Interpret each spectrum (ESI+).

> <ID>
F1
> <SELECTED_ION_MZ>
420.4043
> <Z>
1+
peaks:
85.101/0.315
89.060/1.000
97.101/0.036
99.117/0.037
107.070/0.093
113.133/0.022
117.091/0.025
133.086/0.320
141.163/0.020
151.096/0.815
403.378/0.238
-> [M+NH4]+ of C24H50O4; a weak lead is 2-[2-(2-octadecoxyethoxy)ethoxy]ethanol, CCCCCCCCCCCCCCCCCCOCCOCCOCCO or something close to it. Observed at 449 s.
Peak assignments: 403.378 C24H51O4+ (loss of NH3) | 151.096 C6H15O4+ | 107.070 C4H11O3+ | 85.101 C6H13+
Chance of each structure for C24H50O4 [M+NH4]+: 2-[2-(2-octadecoxyethoxy)ethoxy]ethanol, CCCCCCCCCCCCCCCCCCOCCOCCOCCO 0.66 | CC(C)CCCCCCCCCCCCCCCOCCOCCOCCO (in silico) 0.03 | not listed 0.31

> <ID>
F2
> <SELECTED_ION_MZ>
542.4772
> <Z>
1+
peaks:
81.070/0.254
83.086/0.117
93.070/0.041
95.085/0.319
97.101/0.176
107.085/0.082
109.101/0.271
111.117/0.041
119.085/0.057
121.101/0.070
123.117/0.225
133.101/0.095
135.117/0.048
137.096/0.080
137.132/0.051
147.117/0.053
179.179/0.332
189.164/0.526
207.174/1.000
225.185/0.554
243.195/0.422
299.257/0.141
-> Tentative composition C32H64NO5+. Observed at 455 s.
Peak assignments: 299.257 C18H35O3+ | 243.195 C14H27O3+ | 225.185 C14H25O2+ | 207.174 C14H23O+ | 189.164 C14H21+ | 179.179 C13H23+ | 147.117 C11H15+ | 137.132 C10H17+ | 137.096 C9H13O+ | 135.117 C10H15+ | 133.101 C10H13+ | 123.117 C9H15+ | 121.101 C9H13+ | 119.085 C9H11+ | 111.117 C8H15+ | 109.101 C8H13+ | 107.085 C8H11+ | 97.101 C7H13+ | 95.085 C7H11+ | 93.070 C7H9+ | 83.086 C6H11+ | 81.070 C6H9+

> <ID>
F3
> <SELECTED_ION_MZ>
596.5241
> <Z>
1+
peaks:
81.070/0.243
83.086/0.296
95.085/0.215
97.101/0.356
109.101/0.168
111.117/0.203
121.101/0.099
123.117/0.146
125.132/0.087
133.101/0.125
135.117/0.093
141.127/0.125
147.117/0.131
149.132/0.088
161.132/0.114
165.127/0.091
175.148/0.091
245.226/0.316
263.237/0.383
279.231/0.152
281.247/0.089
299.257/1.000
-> Ion C36H70NO5+, likely [M+NH4]+ of C36H66O5; structure open. Observed at 471 s.
Peak assignments: 299.257 C18H35O3+ | 281.247 C18H33O2+ | 279.231 C18H31O2+ | 263.237 C18H31O+ | 245.226 C18H29+ | 175.148 C13H19+ | 165.127 C11H17O+ | 161.132 C12H17+ | 149.132 C11H17+ | 147.117 C11H15+ | 141.127 C9H17O+ | 135.117 C10H15+ | 133.101 C10H13+ | 125.132 C9H17+ | 123.117 C9H15+ | 121.101 C9H13+ | 111.117 C8H15+ | 109.101 C8H13+ | 97.101 C7H13+ | 95.085 C7H11+ | 83.086 C6H11+ | 81.070 C6H9+

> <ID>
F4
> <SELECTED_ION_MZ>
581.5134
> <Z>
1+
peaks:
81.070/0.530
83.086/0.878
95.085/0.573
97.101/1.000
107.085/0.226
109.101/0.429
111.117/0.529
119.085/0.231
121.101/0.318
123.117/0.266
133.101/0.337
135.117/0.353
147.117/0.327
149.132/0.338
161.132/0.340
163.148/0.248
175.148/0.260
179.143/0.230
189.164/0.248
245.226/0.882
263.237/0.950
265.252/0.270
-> Ion C36H69O5+, likely [M+H]+ of C36H68O5; structure open. Observed at 474 s.
Peak assignments: 265.252 C18H33O+ | 263.237 C18H31O+ | 245.226 C18H29+ | 189.164 C14H21+ | 179.143 C12H19O+ | 175.148 C13H19+ | 163.148 C12H19+ | 161.132 C12H17+ | 149.132 C11H17+ | 147.117 C11H15+ | 135.117 C10H15+ | 133.101 C10H13+ | 123.117 C9H15+ | 121.101 C9H13+ | 119.085 C9H11+ | 111.117 C8H15+ | 109.101 C8H13+ | 107.085 C8H11+ | 97.101 C7H13+ | 95.085 C7H11+ | 83.086 C6H11+ | 81.070 C6H9+
Chance of each structure for C36H68O5 [M+H]+: 12-(12-hydroxyoctadecanoyloxy)octadec-9-enoic acid, CCCCCCC(O)CCCCCCCCCCC(=O)OC(CC=CCCCCCCCC(=O)O)CCCCCC 0.16 | [(Z,12R)-12-hydroxyoctadec-9-enoyl] 12-hydroxyoctadecanoate, CCCCCCC(O)CC=CCCCCCCCC(=O)OC(=O)CCCCCCCCCCC(O)CCCCCC 0.07 | not listed 0.77

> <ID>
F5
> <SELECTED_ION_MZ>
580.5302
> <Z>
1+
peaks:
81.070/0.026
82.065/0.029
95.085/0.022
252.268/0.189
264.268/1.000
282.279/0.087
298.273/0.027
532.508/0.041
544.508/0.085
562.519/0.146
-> Tentatively the lipid Cer 36:2;O3 (C36H69NO4, [M+H]+). Observed at 461 s.
Peak assignments: 562.519 C36H68NO3+ (loss of H2O) | 544.508 C36H66NO2+ (loss of 2 H2O) | 532.508 C35H66NO2+ (loss of CH4O2) | 282.279 C18H36NO+ | 264.268 C18H34N+ | 252.268 C17H34N+

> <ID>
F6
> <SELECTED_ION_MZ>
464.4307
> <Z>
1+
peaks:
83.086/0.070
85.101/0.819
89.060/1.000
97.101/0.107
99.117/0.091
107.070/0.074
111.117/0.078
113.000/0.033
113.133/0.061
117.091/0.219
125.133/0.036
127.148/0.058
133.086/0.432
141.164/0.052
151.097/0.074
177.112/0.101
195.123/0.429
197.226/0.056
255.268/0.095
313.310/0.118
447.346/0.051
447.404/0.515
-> [M+NH4]+ of C26H54O5; a weak lead is 2-[2-[2-(2-octadecoxyethoxy)ethoxy]ethoxy]ethanol, CCCCCCCCCCCCCCCCCCOCCOCCOCCOCCO or something close to it. Observed at 448 s.
Peak assignments: 447.404 C26H55O5+ (loss of NH3) | 255.268 C17H35O+ | 197.226 C14H29+ | 195.123 C8H19O5+ | 151.097 C6H15O4+ | 141.164 C10H21+ | 127.148 C9H19+ | 117.091 C6H13O2+ | 113.133 C8H17+ | 111.117 C8H15+ | 107.070 C4H11O3+ | 99.117 C7H15+ | 97.101 C7H13+ | 85.101 C6H13+ | 83.086 C6H11+
Chance of each structure for C26H54O5 [M+NH4]+: 2-[2-[2-(2-octadecoxyethoxy)ethoxy]ethoxy]ethanol, CCCCCCCCCCCCCCCCCCOCCOCCOCCOCCO 0.67 | not listed 0.33

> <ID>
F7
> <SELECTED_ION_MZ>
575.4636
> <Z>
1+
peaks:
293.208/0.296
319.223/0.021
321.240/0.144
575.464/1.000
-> Tentative composition C34H64NaO5+. Observed at 467 s.
Peak assignments: 575.464 C34H64NaO5+ (precursor) | 321.240 C18H34NaO3+ | 319.223 C18H32NaO3+ | 293.208 C16H30NaO3+

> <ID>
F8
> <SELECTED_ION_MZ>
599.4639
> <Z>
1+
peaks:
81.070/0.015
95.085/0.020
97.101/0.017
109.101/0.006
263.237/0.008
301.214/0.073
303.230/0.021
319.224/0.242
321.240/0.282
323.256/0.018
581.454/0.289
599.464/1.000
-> Ion C36H64NaO5+, likely [M+Na]+ of C36H64O5; structure open. Observed at 452 s.
Peak assignments: 599.464 C36H64NaO5+ (precursor) | 581.454 C36H62NaO4+ (loss of H2O) | 323.256 C18H36NaO3+ | 321.240 C18H34NaO3+ | 319.224 C18H32NaO3+ | 301.214 C18H30NaO2+ | 97.101 C7H13+ | 95.085 C7H11+ | 81.070 C6H9+

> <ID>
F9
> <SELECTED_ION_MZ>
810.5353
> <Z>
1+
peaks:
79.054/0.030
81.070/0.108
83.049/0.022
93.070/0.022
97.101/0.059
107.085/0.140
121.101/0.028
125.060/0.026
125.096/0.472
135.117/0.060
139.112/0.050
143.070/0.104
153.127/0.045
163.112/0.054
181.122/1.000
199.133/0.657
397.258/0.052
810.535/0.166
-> [M+NH4]+ of C44H72O12; a weak lead is CCC1CC2CCC(O2)C(C)C(=O)OC(C(C)C)CC2CCC(O2)C(C)C(=O)OC(CC)CC2CCC(O2)C(C)C(=O)OC(C)CC2CCC(O2)C(C)C(=O)O1 or something close to it. Observed at 458 s.
Peak assignments: 810.535 C44H76NO12+ (precursor) | 397.258 C22H37O6+ | 199.133 C11H19O3+ | 181.122 C11H17O2+ | 163.112 C11H15O+ | 153.127 C10H17O+ | 143.070 C7H11O3+ | 139.112 C9H15O+ | 135.117 C10H15+ | 125.096 C8H13O+ | 107.085 C8H11+ | 97.101 C7H13+ | 81.070 C6H9+
Chance of each structure for C44H72O12 [M+NH4]+: Tetranactin, CCC1CC2CCC(O2)C(C)C(=O)OC(CC)CC2CCC(O2)C(C)C(=O)OC(CC)CC2CCC(O2)C(C)C(=O)OC(CC)CC2CCC(O2)C(C)C(=O)O1 0.30 | CCC1CC2CCC(O2)C(C)C(=O)OC(C(C)C)CC2CCC(O2)C(C)C(=O)OC(CC)CC2CCC(O2)C(C)C(=O)OC(C)CC2CCC(O2)C(C)C(=O)O1 0.15 | CCC1CC2CCC(O2)C(C)C(=O)OC(C)CC2CCC(O2)C(C)C(=O)OC(C(C)C)CC2CCC(O2)C(C)C(=O)OC(CC)CC2CCC(O2)C(C)C(=O)O1 0.10 | not listed 0.45

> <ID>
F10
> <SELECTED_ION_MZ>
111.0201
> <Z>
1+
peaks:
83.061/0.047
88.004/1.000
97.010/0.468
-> Tentative composition C2H8O3P+. A better scan would help confirm this. Some main peaks are unassigned, so the spectrum may be mixed. Observed at 461 s.

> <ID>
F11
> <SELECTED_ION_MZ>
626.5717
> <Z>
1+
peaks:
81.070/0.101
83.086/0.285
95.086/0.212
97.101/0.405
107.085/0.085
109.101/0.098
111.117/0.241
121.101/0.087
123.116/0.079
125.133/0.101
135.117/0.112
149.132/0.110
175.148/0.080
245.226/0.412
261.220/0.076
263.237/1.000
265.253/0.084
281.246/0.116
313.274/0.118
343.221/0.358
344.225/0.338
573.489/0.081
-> Ion C38H76NO5+, likely [M+NH4]+ of C38H72O5; structure open. Likely class: Fatty Acyls. Observed at 475 s.
Peak assignments: 313.274 C19H37O3+ | 281.246 C18H33O2+ | 265.253 C18H33O+ | 263.237 C18H31O+ | 261.220 C18H29O+ | 245.226 C18H29+ | 175.148 C13H19+ | 149.132 C11H17+ | 135.117 C10H15+ | 125.133 C9H17+ | 123.116 C9H15+ | 121.101 C9H13+ | 111.117 C8H15+ | 109.101 C8H13+ | 107.085 C8H11+ | 97.101 C7H13+ | 95.086 C7H11+ | 83.086 C6H11+ | 81.070 C6H9+

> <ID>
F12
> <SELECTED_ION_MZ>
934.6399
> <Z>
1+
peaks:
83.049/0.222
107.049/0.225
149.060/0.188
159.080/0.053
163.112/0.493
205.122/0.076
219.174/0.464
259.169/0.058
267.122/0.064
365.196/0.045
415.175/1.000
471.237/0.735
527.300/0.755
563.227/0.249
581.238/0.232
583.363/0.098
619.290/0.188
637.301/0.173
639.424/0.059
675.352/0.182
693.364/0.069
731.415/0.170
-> Likely CC(C)(C)c1cc(CCC(=O)OCC(CO)(COC(=O)CCc2cc(C(C)(C)C)c(O)c(C(C)(C)C)c2)COC(=O)CCc2cc(C(C)(C)C)c(O)c(C(C)(C)C)c2)cc(C(C)(C)C)c1O (C56H84O10, [M+NH4]+). Observed at 450 s.
Peak assignments: 693.364 C40H53O10+ | 639.424 C39H59O7+ | 637.301 C36H45O10+ | 583.363 C35H51O7+ | 581.238 C32H37O10+ | 527.300 C31H43O7+ | 471.237 C27H35O7+ | 415.175 C23H27O7+ | 365.196 C20H29O6+ | 267.122 C14H19O5+ | 259.169 C17H23O2+ | 219.174 C15H23O+ (*Cc1cc(C(C)(C)C)c(O)c(C(C)(C)C)c1) | 205.122 C13H17O2+ | 163.112 C11H15O+ | 159.080 C11H11O+ | 149.060 C9H9O2+ | 107.049 C7H7O+ hydroxybenzyl | 83.049 C5H7O+
Chance of each structure for C56H84O10 [M+NH4]+: CC(C)(C)c1cc(CCC(=O)OCC(CO)(COC(=O)CCc2cc(C(C)(C)C)c(O)c(C(C)(C)C)c2)COC(=O)CCc2cc(C(C)(C)C)c(O)c(C(C)(C)C)c2)cc(C(C)(C)C)c1O 0.75 | not listed 0.25

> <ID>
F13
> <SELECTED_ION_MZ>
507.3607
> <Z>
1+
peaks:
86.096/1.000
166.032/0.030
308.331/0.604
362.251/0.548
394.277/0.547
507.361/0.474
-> Candidate ion formulas, none certain: C29H51N2O3S+ (100% of fragment height). If right, neutral C29H50N2O3S, [M+H]+. Under C29H51N2O3S+: main product ions: 394.277 C23H40NO2S+, 362.251 C22H36NOS+, 308.331 C21H42N+, 86.096 C5H12N+. Observed at 477 s.

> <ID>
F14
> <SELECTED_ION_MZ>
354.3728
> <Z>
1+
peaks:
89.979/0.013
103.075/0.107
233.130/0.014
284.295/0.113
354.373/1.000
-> Tentative composition C23H48NO+. Observed at 454 s.

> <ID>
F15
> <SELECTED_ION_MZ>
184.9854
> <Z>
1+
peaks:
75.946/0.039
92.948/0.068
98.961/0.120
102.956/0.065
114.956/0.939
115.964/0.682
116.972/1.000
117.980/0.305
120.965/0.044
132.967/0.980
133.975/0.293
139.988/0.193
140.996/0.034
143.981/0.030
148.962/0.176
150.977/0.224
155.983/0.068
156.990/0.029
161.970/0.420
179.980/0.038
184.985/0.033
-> Likely inorganic or metal-containing ion. Observed at 465 s.

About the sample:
Organism or sample type: Homo sapiens
Instrument: Q Exactive
Study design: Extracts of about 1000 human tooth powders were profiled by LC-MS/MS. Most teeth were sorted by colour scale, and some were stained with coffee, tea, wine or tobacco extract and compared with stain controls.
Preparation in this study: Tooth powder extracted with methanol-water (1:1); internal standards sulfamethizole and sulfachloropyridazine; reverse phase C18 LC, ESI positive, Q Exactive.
Run details: method: C18 reverse phase, ESI positive, Q Exactive; clinical group: no disease reported; extract: methanol-water (1:1); material: tooth powder
Study: phase2 1000 teeth
